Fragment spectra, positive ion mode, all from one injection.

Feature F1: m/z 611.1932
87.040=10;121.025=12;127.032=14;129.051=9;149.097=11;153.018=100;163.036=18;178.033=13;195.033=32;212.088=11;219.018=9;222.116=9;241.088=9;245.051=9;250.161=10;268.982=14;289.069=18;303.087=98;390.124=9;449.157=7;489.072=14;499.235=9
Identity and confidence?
[M+H]+ of C28H34O15; probably Hesperidin, COc1ccc(C2CC(=O)c3c(O)cc(OC4OC(COC5OC(C)C(O)C(O)C5O)C(O)C(O)C4O)cc3O2)cc1O or a near isomer. Class: Flavonoids. Estimated probability 0.89. Elutes at 126 s.
Ranked candidates for C28H34O15 [M+H]+: Hesperidin, COc1ccc(C2CC(=O)c3c(O)cc(OC4OC(COC5OC(C)C(O)C(O)C5O)C(O)C(O)C4O)cc3O2)cc1O 0.09 | COc1cc(O)cc(C2CC(=O)c3c(O)cc(OC4OC(CO)C(O)C(O)C4OC4OC(C)C(O)C(O)C4O)cc3O2)c1 0.06 | Neohesperidin, COc1ccc(C2CC(=O)c3c(O)cc(OC4OC(CO)C(O)C(O)C4OC4OC(C)C(O)C(O)C4O)cc3O2)cc1O 0.05 | COc1cc(C2CC(=O)c3c(O)cc(OC4OC(CO)C(O)C(O)C4OC4OC(C)C(O)C(O)C4O)cc3O2)ccc1O 0.04 | other 0.76

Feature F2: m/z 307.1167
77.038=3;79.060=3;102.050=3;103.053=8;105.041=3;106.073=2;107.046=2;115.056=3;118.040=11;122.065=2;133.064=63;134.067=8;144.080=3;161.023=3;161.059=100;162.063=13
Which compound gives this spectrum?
Precursor loses C6H10O4 to 161.059. Fragments: 161.059 C10H9O2+, 133.064 C9H9O+, 103.053 C8H7+. Best ion formula, uncertain: C16H19O6+. Estimated probability 0.70. Elutes at 146 s.
Ranked candidates: COc1ccc(C=CC(=O)OC2COC3C(O)COC23)cc1 as [M+H]+ 0.07 | COc1ccc(C=CC(=O)OC2C(O)C(C)OC(O)C2O)cc1 as [M+H-H2O]+ 0.05 | COc1ccc(C=CC(=O)OC2C(O)OC(C)C(O)C2O)cc1 as [M+H-H2O]+ 0.05 | COc1ccc(C=CC(=O)OC2C(C)OC(O)C(O)C2O)cc1 as [M+H-H2O]+ 0.05 | other 0.78

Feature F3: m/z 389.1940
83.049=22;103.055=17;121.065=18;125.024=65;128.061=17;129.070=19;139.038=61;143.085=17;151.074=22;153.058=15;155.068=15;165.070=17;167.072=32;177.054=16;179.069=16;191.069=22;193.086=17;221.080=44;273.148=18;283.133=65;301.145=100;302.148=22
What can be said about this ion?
[M+H]+ of C22H28O6; a weak lead is 7-desmethylcitreoviridin, COc1cc(=O)oc(C=CC=CC=CC=CC2(C)OC(C)C(C)(O)C2O)c1C or something close to it. Class: Pyrans. Estimated probability 0.59. Elutes at 182 s.
Ranked candidates for C22H28O6 [M+H]+: 7-desmethylcitreoviridin, COc1cc(=O)oc(C=CC=CC=CC=CC2(C)OC(C)C(C)(O)C2O)c1C 0.29 | COc1cc(=O)oc(C=CC=CC=CC(C)=CC2(C)OCC(C)(O)C2O)c1C 0.06 | other 0.65

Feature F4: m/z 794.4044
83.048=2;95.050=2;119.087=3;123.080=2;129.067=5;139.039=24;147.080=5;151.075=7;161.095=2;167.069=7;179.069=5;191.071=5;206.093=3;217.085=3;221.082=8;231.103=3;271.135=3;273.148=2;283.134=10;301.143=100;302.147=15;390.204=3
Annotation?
Best ion formula, uncertain: C44H60NO12+. Another ion of the same compound would help confirm this. Estimated probability 0.60. Elutes at 185 s.

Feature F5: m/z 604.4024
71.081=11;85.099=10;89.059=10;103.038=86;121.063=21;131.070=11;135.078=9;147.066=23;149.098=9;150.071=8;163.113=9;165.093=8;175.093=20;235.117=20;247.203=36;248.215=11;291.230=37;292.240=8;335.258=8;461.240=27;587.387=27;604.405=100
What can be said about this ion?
Peaks explained: 461.240 C22H37O10+, 291.230 C19H31O2+, 247.203 C17H27O+, 147.066 C6H11O4+, 121.063 C8H9O+, 103.038 C4H7O3+. Tentatively CCCCCCCCCc1ccc(OCCOCCOCCOCCOCCOCCOCCOCC(=O)O)cc1 (C31H54O10, [M+NH4]+). Estimated probability 0.55. Elutes at 247 s.
Ranked candidates for C31H54O10 [M+NH4]+: CCCCCCCCCc1ccc(OCCOCCOCCOCCOCCOCCOCCOCC(=O)O)cc1 0.55 | CCC(C)CCC(CC)c1ccc(OCCOCCOCCOCCOCCOCCOCCOCC(=O)O)cc1 0.06 | other 0.39

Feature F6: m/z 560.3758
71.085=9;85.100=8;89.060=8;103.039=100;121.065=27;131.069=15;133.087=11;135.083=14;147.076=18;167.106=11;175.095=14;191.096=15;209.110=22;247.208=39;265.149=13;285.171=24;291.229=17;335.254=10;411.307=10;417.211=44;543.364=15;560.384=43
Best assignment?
Fragments: 417.211 C20H33O9+, 247.208 C17H27O+, 103.039 C4H7O3+. [M+NH4]+ of C29H50O9; a weak lead is CCCCCCCCCc1ccc(OCCOCCOCCOCCOCCOCCOCC(=O)O)cc1 or something close to it. Estimated probability 0.52. Elutes at 248 s.
Ranked candidates for C29H50O9 [M+NH4]+: CCCCCCCCCc1ccc(OCCOCCOCCOCCOCCOCCOCC(=O)O)cc1 0.26 | CCC(C)CCC(CC)c1ccc(OCCOCCOCCOCCOCCOCCOCC(=O)O)cc1 0.10 | CCCCCCC(C)(C)c1ccc(OCCOCCOCCOCCOCCOCCOCC(=O)O)cc1 (in silico) 0.03 | other 0.61

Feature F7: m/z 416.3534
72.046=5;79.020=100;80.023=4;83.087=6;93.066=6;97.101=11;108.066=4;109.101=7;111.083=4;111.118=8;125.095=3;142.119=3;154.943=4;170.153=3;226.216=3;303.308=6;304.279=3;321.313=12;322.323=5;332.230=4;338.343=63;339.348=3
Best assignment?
Best ion formula, uncertain: C27H46NO2+. A better scan would help confirm this. Some main peaks are unassigned, so the spectrum may be mixed. Elutes at 315 s.

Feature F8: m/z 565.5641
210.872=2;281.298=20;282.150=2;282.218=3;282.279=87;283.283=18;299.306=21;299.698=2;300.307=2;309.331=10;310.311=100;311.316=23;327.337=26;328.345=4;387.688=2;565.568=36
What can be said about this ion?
[M+H]+ of C36H72N2O2; probably N-[2-(hexadecanoylamino)ethyl]octadecanamide, CCCCCCCCCCCCCCCCCC(=O)NCCNC(=O)CCCCCCCCCCCCCCC or a near isomer. Class: Fatty Acyls. Estimated probability 0.73. Elutes at 320 s.
Ranked candidates for C36H72N2O2 [M+H]+: N-[2-(hexadecanoylamino)ethyl]octadecanamide, CCCCCCCCCCCCCCCCCC(=O)NCCNC(=O)CCCCCCCCCCCCCCC 0.73 | other 0.27

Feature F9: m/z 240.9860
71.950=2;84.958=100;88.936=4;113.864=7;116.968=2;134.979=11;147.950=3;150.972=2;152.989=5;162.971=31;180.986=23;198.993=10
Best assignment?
Reads as inorganic or metal-containing ion. Estimated probability 0.80. Elutes at 473 s.

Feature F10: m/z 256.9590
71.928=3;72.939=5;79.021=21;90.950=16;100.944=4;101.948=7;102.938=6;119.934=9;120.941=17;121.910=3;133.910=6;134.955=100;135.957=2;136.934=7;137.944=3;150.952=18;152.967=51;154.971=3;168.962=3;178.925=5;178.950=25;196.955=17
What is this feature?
Reads as inorganic or metal-containing ion. Estimated probability 0.80. Elutes at 477 s.

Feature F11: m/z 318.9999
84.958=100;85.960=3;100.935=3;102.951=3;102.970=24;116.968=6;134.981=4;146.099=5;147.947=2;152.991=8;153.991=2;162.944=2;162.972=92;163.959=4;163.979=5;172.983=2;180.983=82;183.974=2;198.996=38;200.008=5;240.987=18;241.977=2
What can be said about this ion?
Reads as inorganic or metal-containing ion. Estimated probability 0.80. Elutes at 483 s.

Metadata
Instrument: Maxis II HD Bruker q-TOF
Preparation in this study: Pooled pure compounds per plate column, analysed by LC-ESI-MS/MS on a Maxis II HD Bruker q-TOF in positive mode with one LC method.
Sample metadata: run type: standard; material: 3-(1-hydroxyhexyl)-5-(hydroxymethyl)oxolan-2-one
Study: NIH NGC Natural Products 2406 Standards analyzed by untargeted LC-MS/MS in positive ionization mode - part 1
